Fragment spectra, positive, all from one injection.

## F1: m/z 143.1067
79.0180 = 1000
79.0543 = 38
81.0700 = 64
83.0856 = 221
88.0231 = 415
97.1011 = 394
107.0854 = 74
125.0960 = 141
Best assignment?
Likely formula C8H14O2 ([M+H]+, ion C8H15O2+). Much of the strong signal is not assigned to this ion. Observed at 459 s.

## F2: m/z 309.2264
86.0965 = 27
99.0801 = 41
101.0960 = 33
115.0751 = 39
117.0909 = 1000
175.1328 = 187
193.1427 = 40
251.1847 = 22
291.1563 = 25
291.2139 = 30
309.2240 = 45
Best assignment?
Tentatively PPG (5), CC(O)COC(C)COC(C)COC(C)COC(C)CO or a related isomer (C15H32O6, [M+H]+). Observed at 464 s.
Ranked candidates for C15H32O6 [M+H]+: PPG (5), CC(O)COC(C)COC(C)COC(C)COC(C)CO: 0.20; OCCCOCCCOCCCOCCCOCCCO: 0.10; CC(O)COCC(C)OC(C)COCC(C)OC(C)CO: 0.08; CC(O)COC(C)COCC(C)OCC(C)OCC(C)O: 0.05; CC(O)COCC(C)OCC(C)OCC(C)OCC(C)O (in silico): 0.03; none of these: 0.54
Peak formulas, by exact mass: 99.0801: C6H11O+; 117.0909: C6H13O2+; 175.1328: C9H19O3+; 193.1427: C9H21O4+; 309.2240: C15H33O6+ precursor

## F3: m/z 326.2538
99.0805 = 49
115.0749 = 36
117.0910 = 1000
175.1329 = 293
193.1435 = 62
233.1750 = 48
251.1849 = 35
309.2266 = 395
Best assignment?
Tentatively PPG (5), CC(O)COC(C)COC(C)COC(C)COC(C)CO or a related isomer (C15H32O6, [M+NH4]+). Observed at 464 s.
Ranked candidates for C15H32O6 [M+NH4]+: PPG (5), CC(O)COC(C)COC(C)COC(C)COC(C)CO: 0.33; OCCCOCCCOCCCOCCCOCCCO: 0.22; CC(O)COCC(C)OCC(C)OCC(C)OCC(C)O (in silico): 0.06; CC(O)COC(C)COCC(C)OCC(C)OCC(C)O: 0.04; CC(O)COCC(C)OC(C)COCC(C)OC(C)CO: 0.03; none of these: 0.32
Peak formulas, by exact mass: 99.0805: C6H11O+; 117.0910: C6H13O2+; 175.1329: C9H19O3+; 193.1435: C9H21O4+; 233.1750: C12H25O4+ loss of C3H11NO2; 309.2266: C15H33O6+ loss of NH3

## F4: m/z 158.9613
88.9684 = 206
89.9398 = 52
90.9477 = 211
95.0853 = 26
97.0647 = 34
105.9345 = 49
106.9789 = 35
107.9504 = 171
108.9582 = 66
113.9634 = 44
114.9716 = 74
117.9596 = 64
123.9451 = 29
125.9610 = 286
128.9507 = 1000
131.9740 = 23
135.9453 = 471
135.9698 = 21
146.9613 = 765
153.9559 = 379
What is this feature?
Likely inorganic or metal-containing ion. Observed at 467 s.

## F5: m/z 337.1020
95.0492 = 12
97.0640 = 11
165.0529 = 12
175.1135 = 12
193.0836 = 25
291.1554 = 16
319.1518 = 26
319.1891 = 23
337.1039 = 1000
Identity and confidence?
Tentative composition C18H18NaO5+. This ion alone may not settle the call. Observed at 468 s.

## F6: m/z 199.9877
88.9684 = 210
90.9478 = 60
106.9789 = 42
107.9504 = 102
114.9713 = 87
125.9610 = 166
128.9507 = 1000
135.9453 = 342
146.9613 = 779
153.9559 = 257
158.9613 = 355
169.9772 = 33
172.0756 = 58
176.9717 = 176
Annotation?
Likely inorganic or metal-containing ion. Observed at 469 s.

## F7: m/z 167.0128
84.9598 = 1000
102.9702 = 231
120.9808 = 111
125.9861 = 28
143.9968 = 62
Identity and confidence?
Reads as calcium adduct ion (CaC5H7N2O2+). Observed at 471 s.

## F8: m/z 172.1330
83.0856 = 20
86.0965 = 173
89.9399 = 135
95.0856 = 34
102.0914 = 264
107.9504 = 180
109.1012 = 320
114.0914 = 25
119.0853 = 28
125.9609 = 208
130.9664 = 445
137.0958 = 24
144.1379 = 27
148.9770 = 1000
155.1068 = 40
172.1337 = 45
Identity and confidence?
Ion formula C9H18NO2+; adduct and structure open. Much of the strong signal is not assigned to this ion. Observed at 472 s.

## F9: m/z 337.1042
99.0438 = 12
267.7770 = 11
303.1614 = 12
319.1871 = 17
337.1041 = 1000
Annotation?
Ion formula C15H22KO6+; adduct and structure open. This ion alone may not settle the call. Observed at 473 s.

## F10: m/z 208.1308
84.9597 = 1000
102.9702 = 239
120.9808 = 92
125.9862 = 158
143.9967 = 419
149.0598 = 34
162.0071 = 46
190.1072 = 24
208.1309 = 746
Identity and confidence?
Ion formula C10H19NNaO2+; adduct and structure open. This ion alone may not settle the call. Much of the strong signal is not assigned to this ion. Observed at 481 s.

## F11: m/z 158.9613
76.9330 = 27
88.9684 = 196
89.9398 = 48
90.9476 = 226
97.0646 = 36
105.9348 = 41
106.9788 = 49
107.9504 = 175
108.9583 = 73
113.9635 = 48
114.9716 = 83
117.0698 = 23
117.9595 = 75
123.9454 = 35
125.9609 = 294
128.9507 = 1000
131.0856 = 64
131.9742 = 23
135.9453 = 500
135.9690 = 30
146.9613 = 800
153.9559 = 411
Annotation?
Likely inorganic or metal-containing ion. Observed at 483 s.

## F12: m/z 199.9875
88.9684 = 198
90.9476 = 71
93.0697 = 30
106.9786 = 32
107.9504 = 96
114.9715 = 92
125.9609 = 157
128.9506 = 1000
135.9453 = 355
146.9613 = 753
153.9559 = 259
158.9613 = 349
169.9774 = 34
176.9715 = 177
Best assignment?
Likely inorganic or metal-containing ion. Observed at 490 s.

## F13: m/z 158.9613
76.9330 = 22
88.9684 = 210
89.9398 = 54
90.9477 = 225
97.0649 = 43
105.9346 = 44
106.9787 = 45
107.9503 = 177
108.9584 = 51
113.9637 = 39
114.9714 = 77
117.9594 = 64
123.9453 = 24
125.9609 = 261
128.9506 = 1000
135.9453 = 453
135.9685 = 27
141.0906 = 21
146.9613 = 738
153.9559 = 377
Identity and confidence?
Likely inorganic or metal-containing ion. Observed at 497 s.

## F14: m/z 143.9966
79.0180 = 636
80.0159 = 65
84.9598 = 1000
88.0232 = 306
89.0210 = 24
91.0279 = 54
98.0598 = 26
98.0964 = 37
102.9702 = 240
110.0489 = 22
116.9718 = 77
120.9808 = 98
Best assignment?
Reads as calcium adduct ion (CaC3H6NO3+). Observed at 506 s.

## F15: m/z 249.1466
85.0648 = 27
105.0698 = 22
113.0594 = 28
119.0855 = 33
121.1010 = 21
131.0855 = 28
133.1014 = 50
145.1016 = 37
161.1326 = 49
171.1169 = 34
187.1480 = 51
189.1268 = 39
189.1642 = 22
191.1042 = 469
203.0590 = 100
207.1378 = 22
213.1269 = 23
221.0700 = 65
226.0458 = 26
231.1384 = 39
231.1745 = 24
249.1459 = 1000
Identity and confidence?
Likely formula C13H22O3 ([M+Na]+, ion C13H22NaO3+). Observed at 510 s.
Peak formulas, by exact mass: 85.0648: C5H9O+; 105.0698: C8H9+; 113.0594: C6H9O2+; 119.0855: C9H11+; 121.1010: C9H13+; 131.0855: C10H11+; 133.1014: C10H13+; 145.1016: C11H13+; 161.1326: C12H17+ loss of CH5NaO3; 171.1169: C13H15+ loss of H7NaO3; 189.1268: C13H17O+ loss of H5NaO2; 191.1042: C10H16NaO2+ loss of C3H6O; 207.1378: C13H19O2+ loss of H3NaO; 249.1459: C13H22NaO3+ precursor
